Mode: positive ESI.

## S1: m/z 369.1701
mz 105.069 intensity 37 assignment C8H9+
mz 119.049 intensity 7 assignment C8H7O+
mz 128.956 intensity 12
mz 228.900 intensity 7
mz 249.001 intensity 8
mz 249.110 intensity 8 assignment C14H17O4+ loss of C8H8O
mz 301.140 intensity 19 assignment C18H21O4+ loss of C4H4O
mz 306.942 intensity 9
mz 334.270 intensity 9
mz 369.173 intensity 100 assignment C22H25O5+ (precursor)
-> Ion formula probably C22H25O5+. Another ion of the same compound would help confirm this. Confidence 0.67. tR 0.6 min.

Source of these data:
Sample metadata: method: positive mode QTOF; run type: standard; material: lipid standards
Dataset: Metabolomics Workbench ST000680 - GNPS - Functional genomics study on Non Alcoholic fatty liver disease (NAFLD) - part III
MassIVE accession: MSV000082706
